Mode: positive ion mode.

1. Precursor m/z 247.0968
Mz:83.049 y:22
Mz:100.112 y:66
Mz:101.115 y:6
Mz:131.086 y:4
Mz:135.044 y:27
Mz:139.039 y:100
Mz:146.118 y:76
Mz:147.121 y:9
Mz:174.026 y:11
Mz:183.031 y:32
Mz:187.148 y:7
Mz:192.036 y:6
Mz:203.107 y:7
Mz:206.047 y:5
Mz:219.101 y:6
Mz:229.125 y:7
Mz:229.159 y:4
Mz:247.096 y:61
Composition C14H15O4+; not identified further. A better scan would help confirm this. RT 4.2 min.

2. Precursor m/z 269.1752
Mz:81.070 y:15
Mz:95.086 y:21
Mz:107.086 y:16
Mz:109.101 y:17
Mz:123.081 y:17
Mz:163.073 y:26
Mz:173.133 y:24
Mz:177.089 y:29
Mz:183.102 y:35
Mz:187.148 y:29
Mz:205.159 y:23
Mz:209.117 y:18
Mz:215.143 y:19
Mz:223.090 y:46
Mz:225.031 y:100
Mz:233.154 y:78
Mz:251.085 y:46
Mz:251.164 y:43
Composition C15H25O4+; not identified further. RT 3.9 min.
Peak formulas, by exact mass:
  m/z 251.164 C15H23O3+ (loss of H2O)
  m/z 233.154 C15H21O2+ (loss of 2 H2O)
  m/z 215.143 C15H19O+ (loss of 3 H2O)
  m/z 209.117 C12H17O3+ (loss of C3H8O)
  m/z 205.159 C14H21O+ (loss of CH2O2 + H2O)
  m/z 187.148 C14H19+ (loss of CH6O4)
  m/z 183.102 C10H15O3+ (loss of C5H10O)
  m/z 173.133 C13H17+ (loss of C2H8O4)
  m/z 123.081 C8H11O+ (loss of C7H14O3)
  m/z 109.101 C8H13+ (loss of C7H12O4)
  m/z 107.086 C8H11+ (loss of C7H14O4)
  m/z 95.086 C7H11+ (loss of C8H14O4)
  m/z 81.070 C6H9+ (loss of C9H16O4)

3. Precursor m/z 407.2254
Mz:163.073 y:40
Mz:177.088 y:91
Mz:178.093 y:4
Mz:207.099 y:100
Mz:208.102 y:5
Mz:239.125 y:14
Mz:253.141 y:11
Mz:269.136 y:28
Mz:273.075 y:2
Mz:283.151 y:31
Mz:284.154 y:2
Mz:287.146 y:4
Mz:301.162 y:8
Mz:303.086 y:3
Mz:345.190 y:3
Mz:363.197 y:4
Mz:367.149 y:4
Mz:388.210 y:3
Likely formula C15H30N6O7 ([M+H]+, ion C15H31N6O7+). RT 4.0 min.
Peak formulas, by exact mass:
  m/z 301.162 C11H21N6O4+ (loss of C4H10O3)
  m/z 207.099 C8H11N6O+
  m/z 177.088 C7H9N6+
  m/z 163.073 C6H7N6+
Candidates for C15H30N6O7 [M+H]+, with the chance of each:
  COCOCN(COC)c1nc(N(CO)COC)nc(N(COC)COC)n1 (0.49)
  something else (0.51)

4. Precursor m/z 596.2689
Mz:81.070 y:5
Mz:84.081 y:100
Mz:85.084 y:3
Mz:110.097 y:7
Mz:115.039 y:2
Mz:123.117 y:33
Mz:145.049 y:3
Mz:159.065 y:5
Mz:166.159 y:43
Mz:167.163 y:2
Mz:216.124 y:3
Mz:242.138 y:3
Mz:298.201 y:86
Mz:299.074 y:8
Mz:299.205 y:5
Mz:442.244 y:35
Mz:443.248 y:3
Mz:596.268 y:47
Ion formula probably C27H43NNaO12+. Another ion of the same compound would help confirm this. RT 4.0 min.
Peak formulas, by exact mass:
  m/z 596.268 C27H43NNaO12+ precursor
  m/z 442.244 C22H36NO8+ (loss of C5H7NaO4)
  m/z 299.074 C11H16NaO8+
  m/z 298.201 C16H28NO4+
  m/z 166.159 C11H20N+
  m/z 159.065 C7H11O4+
  m/z 123.117 C9H15+
  m/z 110.097 C7H12N+
  m/z 84.081 C5H10N+
  m/z 81.070 C6H9+

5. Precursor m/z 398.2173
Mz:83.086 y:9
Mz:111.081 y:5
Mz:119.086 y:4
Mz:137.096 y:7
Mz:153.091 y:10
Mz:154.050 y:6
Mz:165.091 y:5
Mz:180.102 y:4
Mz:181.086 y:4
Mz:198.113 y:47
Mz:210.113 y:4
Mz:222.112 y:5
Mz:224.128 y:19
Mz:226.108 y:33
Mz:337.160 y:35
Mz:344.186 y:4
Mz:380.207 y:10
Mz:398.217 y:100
Likely formula C20H31NO7 ([M+H]+, ion C20H32NO7+). RT 4.0 min.
Peak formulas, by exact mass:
  m/z 398.217 C20H32NO7+ precursor
  m/z 380.207 C20H30NO6+ (loss of H2O)
  m/z 344.186 C20H26NO4+ (loss of 3 H2O)
  m/z 226.108 C11H16NO4+ (loss of C9H16O3)
  m/z 224.128 C12H18NO3+ (loss of C8H14O4)
  m/z 222.112 C12H16NO3+ (loss of C8H16O4)
  m/z 210.113 C11H16NO3+ (loss of C9H16O4)
  m/z 198.113 C10H16NO3+
  m/z 181.086 C10H13O3+
  m/z 180.102 C10H14NO2+
  m/z 165.091 C10H13O2+
  m/z 154.050 C7H8NO3+
  m/z 153.091 C9H13O2+
  m/z 137.096 C9H13O+
  m/z 119.086 C9H11+
  m/z 111.081 C7H11O+
  m/z 83.086 C6H11+

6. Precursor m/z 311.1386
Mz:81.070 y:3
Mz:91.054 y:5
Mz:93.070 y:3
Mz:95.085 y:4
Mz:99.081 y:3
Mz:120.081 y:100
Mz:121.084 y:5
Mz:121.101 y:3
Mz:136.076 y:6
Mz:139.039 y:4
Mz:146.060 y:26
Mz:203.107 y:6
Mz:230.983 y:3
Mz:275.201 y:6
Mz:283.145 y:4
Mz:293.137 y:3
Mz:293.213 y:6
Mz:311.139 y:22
Likely formula C18H18N2O3 ([M+H]+, ion C18H19N2O3+). RT 4.1 min.
Peak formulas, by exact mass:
  m/z 311.139 C18H19N2O3+ precursor
  m/z 283.145 C17H19N2O2+ (loss of CO)
  m/z 203.107 C13H15O2+ (loss of C5H4N2O)
  m/z 146.060 C9H8NO+ (loss of C9H11NO2)
  m/z 136.076 C8H10NO+ (loss of C10H9NO2)
  m/z 120.081 C8H10N+ (loss of C10H9NO3)
  m/z 95.085 C7H11+
  m/z 91.054 C7H7+

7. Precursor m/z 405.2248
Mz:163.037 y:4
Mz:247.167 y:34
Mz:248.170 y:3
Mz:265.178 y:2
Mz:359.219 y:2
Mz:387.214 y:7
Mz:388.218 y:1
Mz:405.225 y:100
Likely formula C21H34O6 ([M+Na]+, ion C21H34NaO6+). RT 3.9 min.
Peak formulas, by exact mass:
  m/z 405.225 C21H34NaO6+ precursor
  m/z 387.214 C21H32NaO5+ (loss of H2O)
  m/z 359.219 C20H32NaO4+ (loss of CH2O2)
  m/z 265.178 C14H26NaO3+ (loss of C7H8O3)
  m/z 247.167 C14H24NaO2+ (loss of C7H10O4)
  m/z 163.037 C7H8NaO3+
Candidates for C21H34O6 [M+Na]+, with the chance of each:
  BCA 6, CC(CCC(O)C(C)(C)O)C1=CCC(C)(O)C1CC1=C(O)C(O)CCC1=O (0.10)
  Bicycloalternarene B, CC(=CCCC(C)(O)C1CC2=C(CCC(O)C2=O)O1)CCC(O)C(C)(C)O (0.05)
  Bicycloalternarene A, CC(C)=CCCC(C)(O)C(O)CCC(C)(O)C1CC2=C(CCC(O)C2=O)O1 (0.04)
  something else (0.81)

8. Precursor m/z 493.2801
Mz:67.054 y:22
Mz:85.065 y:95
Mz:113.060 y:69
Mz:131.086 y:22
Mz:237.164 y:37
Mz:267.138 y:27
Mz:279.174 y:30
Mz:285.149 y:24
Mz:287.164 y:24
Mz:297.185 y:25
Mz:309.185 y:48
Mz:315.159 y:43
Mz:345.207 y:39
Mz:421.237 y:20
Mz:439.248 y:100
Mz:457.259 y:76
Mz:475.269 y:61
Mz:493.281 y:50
Likely formula C27H40O8 ([M+H]+, ion C27H41O8+). RT 4.0 min.
Peak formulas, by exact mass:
  m/z 493.281 C27H41O8+ precursor
  m/z 475.269 C27H39O7+ (loss of H2O)
  m/z 457.259 C27H37O6+ (loss of 2 H2O)
  m/z 439.248 C27H35O5+ (loss of 3 H2O)
  m/z 421.237 C27H33O4+ (loss of H8O4)
  m/z 345.207 C21H29O4+ (loss of C6H12O4)
  m/z 315.159 C19H23O4+ (loss of C8H18O4)
  m/z 297.185 C20H25O2+ (loss of C7H16O6)
  m/z 287.164 C18H23O3+
  m/z 285.149 C18H21O3+
  m/z 267.138 C18H19O2+
  m/z 237.164 C18H21+
  m/z 131.086 C10H11+
  m/z 113.060 C6H9O2+
  m/z 85.065 C5H9O+
  m/z 67.054 C5H7+

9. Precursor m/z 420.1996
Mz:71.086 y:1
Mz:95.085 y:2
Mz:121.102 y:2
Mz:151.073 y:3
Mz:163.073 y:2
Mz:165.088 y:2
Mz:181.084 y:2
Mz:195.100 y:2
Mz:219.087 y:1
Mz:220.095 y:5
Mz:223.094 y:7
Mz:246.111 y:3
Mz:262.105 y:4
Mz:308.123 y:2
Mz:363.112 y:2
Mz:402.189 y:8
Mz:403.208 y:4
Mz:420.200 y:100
Likely formula C20H31NO7 ([M+Na]+, ion C20H31NNaO7+). RT 3.9 min.
Peak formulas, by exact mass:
  m/z 420.200 C20H31NNaO7+ precursor
  m/z 402.189 C20H29NNaO6+ (loss of H2O)
  m/z 308.123 C14H21NaO6+•
  m/z 262.105 C12H17NNaO4+ (loss of C8H14O3)
  m/z 246.111 C12H17NNaO3+ (loss of C8H14O4)
  m/z 223.094 C10H16NaO4+ (loss of C10H15NO3)
  m/z 220.095 C10H15NNaO3+
  m/z 219.087 C9H15O6+
  m/z 195.100 C9H16NaO3+
  m/z 181.084 C8H14NaO3+
  m/z 165.088 C8H14NaO2+
  m/z 163.073 C8H12NaO2+
  m/z 151.073 C7H12NaO2+
  m/z 121.102 C9H13+
  m/z 95.085 C7H11+
  m/z 71.086 C5H11+

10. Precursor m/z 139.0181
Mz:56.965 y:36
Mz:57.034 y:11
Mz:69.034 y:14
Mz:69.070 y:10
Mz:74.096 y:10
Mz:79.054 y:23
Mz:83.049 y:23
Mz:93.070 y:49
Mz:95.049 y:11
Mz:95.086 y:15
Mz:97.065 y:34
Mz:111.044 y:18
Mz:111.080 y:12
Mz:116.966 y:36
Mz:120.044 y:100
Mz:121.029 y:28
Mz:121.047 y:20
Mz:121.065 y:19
Probably not a sample metabolite as such: calcium adduct ion, CaC4H7N2O+. A better scan would help confirm this. RT 4.0 min.

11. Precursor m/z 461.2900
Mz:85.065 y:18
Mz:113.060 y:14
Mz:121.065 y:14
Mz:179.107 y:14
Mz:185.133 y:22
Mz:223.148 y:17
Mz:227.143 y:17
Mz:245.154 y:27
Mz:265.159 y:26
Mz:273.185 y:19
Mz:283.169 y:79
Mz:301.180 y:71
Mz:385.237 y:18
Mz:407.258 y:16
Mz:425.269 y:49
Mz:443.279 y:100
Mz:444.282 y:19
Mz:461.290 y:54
Composition C27H41O6+; not identified further. A better scan would help confirm this. RT 4.1 min.
Peak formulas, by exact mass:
  m/z 461.290 C27H41O6+ precursor
  m/z 443.279 C27H39O5+ (loss of H2O)
  m/z 425.269 C27H37O4+ (loss of 2 H2O)
  m/z 407.258 C27H35O3+ (loss of 3 H2O)
  m/z 385.237 C24H33O4+ (loss of C3H8O2)
  m/z 301.180 C19H25O3+ (loss of C8H16O3)
  m/z 283.169 C19H23O2+ (loss of C8H18O4)
  m/z 273.185 C18H25O2+ (loss of C9H16O4)
  m/z 245.154 C16H21O2+
  m/z 227.143 C16H19O+
  m/z 223.148 C17H19+
  m/z 185.133 C14H17+
  m/z 179.107 C11H15O2+
  m/z 121.065 C8H9O+
  m/z 113.060 C6H9O2+
  m/z 85.065 C5H9O+

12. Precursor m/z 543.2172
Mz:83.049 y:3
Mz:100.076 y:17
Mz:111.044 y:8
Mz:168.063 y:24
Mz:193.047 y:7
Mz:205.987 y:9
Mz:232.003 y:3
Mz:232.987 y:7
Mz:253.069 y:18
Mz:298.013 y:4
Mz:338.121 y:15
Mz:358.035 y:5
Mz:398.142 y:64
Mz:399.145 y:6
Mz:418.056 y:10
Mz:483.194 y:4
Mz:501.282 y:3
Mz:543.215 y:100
Ion formula probably C22H36N2NaO12+. Another ion of the same compound would help confirm this. RT 4.0 min.
Peak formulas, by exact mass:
  m/z 543.215 C22H36N2NaO12+ precursor
  m/z 483.194 C20H32N2NaO10+ (loss of C2H4O2)
  m/z 398.142 C16H25NNaO9+ (loss of C6H11NO3)
  m/z 338.121 C14H21NNaO7+
  m/z 253.069 C10H14NaO6+
  m/z 193.047 C8H10NaO4+
  m/z 168.063 C6H11NNaO3+
  m/z 111.044 C6H7O2+
  m/z 100.076 C5H10NO+
  m/z 83.049 C5H7O+

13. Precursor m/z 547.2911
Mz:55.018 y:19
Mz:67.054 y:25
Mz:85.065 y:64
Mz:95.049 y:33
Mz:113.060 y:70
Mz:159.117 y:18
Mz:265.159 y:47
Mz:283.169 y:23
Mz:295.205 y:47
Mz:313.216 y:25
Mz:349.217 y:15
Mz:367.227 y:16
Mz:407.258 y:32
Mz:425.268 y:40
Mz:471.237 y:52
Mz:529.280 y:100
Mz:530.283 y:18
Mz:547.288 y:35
Likely formula C30H42O9 ([M+H]+, ion C30H43O9+). RT 4.1 min.
Peak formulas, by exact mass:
  m/z 547.288 C30H43O9+ precursor
  m/z 529.280 C30H41O8+ (loss of H2O)
  m/z 471.237 C27H35O7+ (loss of C3H8O2)
  m/z 425.268 C27H37O4+ (loss of C3H6O5)
  m/z 407.258 C27H35O3+ (loss of C3H8O6)
  m/z 367.227 C24H31O3+ (loss of C6H12O6)
  m/z 349.217 C24H29O2+ (loss of C6H14O7)
  m/z 313.216 C21H29O2+
  m/z 295.205 C21H27O+
  m/z 283.169 C19H23O2+
  m/z 265.159 C19H21O+
  m/z 159.117 C12H15+
  m/z 113.060 C6H9O2+
  m/z 95.049 C6H7O+
  m/z 85.065 C5H9O+
  m/z 67.054 C5H7+
  m/z 55.018 C3H3O+

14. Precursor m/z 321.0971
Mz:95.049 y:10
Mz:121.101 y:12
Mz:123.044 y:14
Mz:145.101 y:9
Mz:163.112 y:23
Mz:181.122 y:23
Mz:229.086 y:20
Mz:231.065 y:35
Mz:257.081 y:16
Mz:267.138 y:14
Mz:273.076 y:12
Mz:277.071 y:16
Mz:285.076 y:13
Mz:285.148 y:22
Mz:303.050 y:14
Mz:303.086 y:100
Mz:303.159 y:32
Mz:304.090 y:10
Likely formula C16H16O7 ([M+H]+, ion C16H17O7+). RT 4.1 min.
Peak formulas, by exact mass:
  m/z 303.086 C16H15O6+ (loss of H2O)
  m/z 285.076 C16H13O5+ (loss of 2 H2O)
  m/z 277.071 C14H13O6+ (loss of C2H4O)
  m/z 273.076 C15H13O5+ (loss of CH4O2)
  m/z 257.081 C15H13O4+ (loss of CH2O2 + H2O)
  m/z 231.065 C13H11O4+ (loss of C3H6O3)
  m/z 229.086 C14H13O3+ (loss of C2H4O4)
  m/z 145.101 C11H13+ (loss of C5H4O7)
  m/z 123.044 C7H7O2+ (loss of C9H10O5)
  m/z 121.101 C9H13+ (loss of C7H4O7)
  m/z 95.049 C6H7O+

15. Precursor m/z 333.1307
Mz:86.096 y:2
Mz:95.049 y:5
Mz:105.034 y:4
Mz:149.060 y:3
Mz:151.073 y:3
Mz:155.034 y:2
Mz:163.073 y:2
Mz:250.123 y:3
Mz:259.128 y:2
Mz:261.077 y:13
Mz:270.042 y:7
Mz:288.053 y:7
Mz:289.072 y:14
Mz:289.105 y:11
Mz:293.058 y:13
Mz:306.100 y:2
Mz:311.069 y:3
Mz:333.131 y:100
Low-mass fragments fit 155.034 C7H7O4+, 95.049 C6H7O+, 86.096 C5H12N+. RT 4.0 min.

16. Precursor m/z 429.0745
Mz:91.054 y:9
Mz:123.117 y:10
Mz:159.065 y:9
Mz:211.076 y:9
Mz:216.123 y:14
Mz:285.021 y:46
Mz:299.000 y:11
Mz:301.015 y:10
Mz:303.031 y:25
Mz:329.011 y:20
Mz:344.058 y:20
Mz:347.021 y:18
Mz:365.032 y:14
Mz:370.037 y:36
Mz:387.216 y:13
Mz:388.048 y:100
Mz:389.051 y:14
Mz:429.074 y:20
Low-mass fragments fit 159.065 C7H11O4+, 123.117 C9H15+, 91.054 C7H7+. RT 3.9 min.

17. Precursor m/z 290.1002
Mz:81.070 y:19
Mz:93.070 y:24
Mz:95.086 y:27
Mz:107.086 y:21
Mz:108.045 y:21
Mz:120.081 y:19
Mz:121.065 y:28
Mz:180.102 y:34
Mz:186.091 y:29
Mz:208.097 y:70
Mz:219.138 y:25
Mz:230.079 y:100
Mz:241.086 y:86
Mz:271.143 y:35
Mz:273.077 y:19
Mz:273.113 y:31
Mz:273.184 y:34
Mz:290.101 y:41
Ion formula probably C13H17NNaO5+. RT 3.9 min.
Peak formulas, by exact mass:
  m/z 290.101 C13H17NNaO5+ precursor
  m/z 230.079 C11H13NNaO3+ (loss of C2H4O2)
  m/z 208.097 C11H14NO3+ (loss of C2H3NaO2)
  m/z 186.091 C12H12NO+ (loss of CH5NaO4)
  m/z 180.102 C10H14NO2+ (loss of C3H3NaO3)
  m/z 121.065 C8H9O+ (loss of C5H8NNaO4)
  m/z 120.081 C8H10N+ (loss of C5H7NaO5)
  m/z 108.045 C6H6NO+ (loss of C7H11NaO4)
  m/z 107.086 C8H11+ (loss of C5H6NNaO5)
  m/z 95.086 C7H11+ (loss of C6H6NNaO5)
  m/z 93.070 C7H9+ (loss of C6H8NNaO5)
  m/z 81.070 C6H9+

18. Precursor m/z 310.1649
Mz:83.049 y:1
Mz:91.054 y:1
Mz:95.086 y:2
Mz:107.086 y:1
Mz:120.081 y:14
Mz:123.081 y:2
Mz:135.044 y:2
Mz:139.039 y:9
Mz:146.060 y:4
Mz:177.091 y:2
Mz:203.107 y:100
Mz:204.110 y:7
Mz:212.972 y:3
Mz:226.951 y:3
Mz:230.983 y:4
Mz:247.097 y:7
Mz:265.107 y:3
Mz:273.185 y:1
Ion formula probably C16H24NO5+. RT 4.2 min.
Peak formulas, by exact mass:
  m/z 247.097 C14H15O4+ (loss of C2H9NO)
  m/z 203.107 C13H15O2+ (loss of C3H9NO3)
  m/z 139.039 C7H7O3+ (loss of C9H17NO2)

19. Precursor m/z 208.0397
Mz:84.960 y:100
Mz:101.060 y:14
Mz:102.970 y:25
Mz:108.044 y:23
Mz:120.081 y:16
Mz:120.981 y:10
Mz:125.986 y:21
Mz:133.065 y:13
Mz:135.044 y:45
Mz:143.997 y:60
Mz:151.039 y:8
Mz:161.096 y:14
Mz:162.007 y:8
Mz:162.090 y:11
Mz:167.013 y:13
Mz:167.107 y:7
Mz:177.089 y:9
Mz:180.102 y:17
No confident match or formula. RT 4.0 min.

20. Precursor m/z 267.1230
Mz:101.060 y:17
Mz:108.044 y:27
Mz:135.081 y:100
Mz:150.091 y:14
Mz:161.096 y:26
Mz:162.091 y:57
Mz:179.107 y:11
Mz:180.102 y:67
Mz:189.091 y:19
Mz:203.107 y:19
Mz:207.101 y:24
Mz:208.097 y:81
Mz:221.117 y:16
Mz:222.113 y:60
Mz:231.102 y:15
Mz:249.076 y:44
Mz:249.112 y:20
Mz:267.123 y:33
Likely formula C14H18O5 ([M+H]+, ion C14H19O5+). Much of the strong signal is not assigned to this ion. RT 3.9 min.

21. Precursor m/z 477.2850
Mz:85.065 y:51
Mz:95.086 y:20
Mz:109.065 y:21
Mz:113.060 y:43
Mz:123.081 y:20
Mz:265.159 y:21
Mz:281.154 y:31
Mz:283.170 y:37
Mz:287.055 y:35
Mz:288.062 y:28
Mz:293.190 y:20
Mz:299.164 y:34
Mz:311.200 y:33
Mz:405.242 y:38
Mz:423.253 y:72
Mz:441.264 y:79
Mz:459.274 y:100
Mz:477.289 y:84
Mass differences fit H2O to 459.274, 2 H2O to 441.264, 3 H2O to 423.253. Low-mass fragments fit 123.081 C8H11O+, 113.060 C6H9O2+, 109.065 C7H9O+, 95.086 C7H11+, 85.065 C5H9O+. RT 3.9 min.

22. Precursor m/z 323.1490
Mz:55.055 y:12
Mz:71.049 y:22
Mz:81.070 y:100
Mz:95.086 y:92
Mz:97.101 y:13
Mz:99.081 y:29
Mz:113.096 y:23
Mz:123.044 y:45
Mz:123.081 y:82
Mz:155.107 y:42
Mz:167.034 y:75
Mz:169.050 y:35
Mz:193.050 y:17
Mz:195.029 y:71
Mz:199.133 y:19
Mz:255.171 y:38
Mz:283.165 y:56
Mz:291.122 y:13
Tentatively COC1CCCC(C)OC(=O)Cc2cc(O)cc(O)c2C(=O)C1 (C17H22O6, [M+H]+). RT 4.2 min.
Peak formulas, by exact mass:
  m/z 291.122 C16H19O5+ (loss of CH4O)
  m/z 199.133 C11H19O3+ (loss of C6H4O3)
  m/z 195.029 C9H7O5+ (loss of C8H16O)
  m/z 193.050 C10H9O4+ (loss of C7H14O2)
  m/z 169.050 C8H9O4+ (loss of C9H14O2)
  m/z 167.034 C8H7O4+ (loss of C9H16O2)
  m/z 155.107 C9H15O2+ (loss of C8H8O4)
  m/z 123.081 C8H11O+
  m/z 123.044 C7H7O2+
  m/z 113.096 C7H13O+
  m/z 99.081 C6H11O+
  m/z 97.101 C7H13+
  m/z 95.086 C7H11+
  m/z 81.070 C6H9+
  m/z 71.049 C4H7O+
  m/z 55.055 C4H7+
Candidates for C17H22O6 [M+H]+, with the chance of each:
  COC1CCCC(C)OC(=O)Cc2cc(O)cc(O)c2C(=O)C1 (0.57)
  COC1CCC(=O)c2c(O)cc(O)cc2CC(=O)OC(C)CC1 (0.05)
  something else (0.38)

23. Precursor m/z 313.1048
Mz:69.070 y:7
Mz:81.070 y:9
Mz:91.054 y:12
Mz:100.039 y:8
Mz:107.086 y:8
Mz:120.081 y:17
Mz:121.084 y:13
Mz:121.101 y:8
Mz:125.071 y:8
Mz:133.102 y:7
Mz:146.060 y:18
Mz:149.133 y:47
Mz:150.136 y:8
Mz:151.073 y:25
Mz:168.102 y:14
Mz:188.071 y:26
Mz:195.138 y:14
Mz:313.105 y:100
Low-mass fragments fit 133.102 C10H13+, 125.071 C6H9N2O+, 121.101 C9H13+, 120.081 C8H10N+, 107.086 C8H11+, 100.039 C4H6NO2+, 91.054 C7H7+, 81.070 C6H9+, 69.070 C5H9+. RT 4.1 min.

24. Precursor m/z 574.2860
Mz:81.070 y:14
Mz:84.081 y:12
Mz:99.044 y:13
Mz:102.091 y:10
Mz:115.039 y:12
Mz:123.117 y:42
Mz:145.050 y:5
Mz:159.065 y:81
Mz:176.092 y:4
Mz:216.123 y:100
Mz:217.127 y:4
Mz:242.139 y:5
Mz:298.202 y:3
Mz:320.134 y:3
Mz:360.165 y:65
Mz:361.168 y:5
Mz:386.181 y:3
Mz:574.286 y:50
Ion formula probably C27H44NO12+. RT 4.0 min.
Peak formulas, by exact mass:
  m/z 574.286 C27H44NO12+ precursor
  m/z 360.165 C16H26NO8+
  m/z 242.139 C12H20NO4+
  m/z 216.123 C10H18NO4+
  m/z 159.065 C7H11O4+
  m/z 145.050 C6H9O4+
  m/z 123.117 C9H15+
  m/z 115.039 C5H7O3+
  m/z 102.091 C5H12NO+
  m/z 99.044 C5H7O2+
  m/z 84.081 C5H10N+
  m/z 81.070 C6H9+

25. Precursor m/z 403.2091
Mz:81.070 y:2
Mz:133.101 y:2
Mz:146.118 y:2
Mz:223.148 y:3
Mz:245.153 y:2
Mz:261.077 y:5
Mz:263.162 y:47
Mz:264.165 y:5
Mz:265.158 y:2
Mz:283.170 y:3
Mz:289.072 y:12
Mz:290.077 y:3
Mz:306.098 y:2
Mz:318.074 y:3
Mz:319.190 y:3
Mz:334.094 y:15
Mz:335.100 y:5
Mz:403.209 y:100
Likely formula C21H32O6 ([M+Na]+, ion C21H32NaO6+). A better scan would help confirm this. RT 4.1 min.
Peak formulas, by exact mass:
  m/z 403.209 C21H32NaO6+ precursor
  m/z 319.190 C19H27O4+ (loss of C2H5NaO2)
  m/z 283.170 C19H23O2+ (loss of C2H9NaO4)
  m/z 263.162 C14H24NaO3+ (loss of C7H8O3)

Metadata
Organism or sample type: Alternaria
MS platform: Q Exactive
Run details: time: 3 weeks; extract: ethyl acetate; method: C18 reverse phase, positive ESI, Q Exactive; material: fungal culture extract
Title: Chemical and Genetic Fungal Diversity
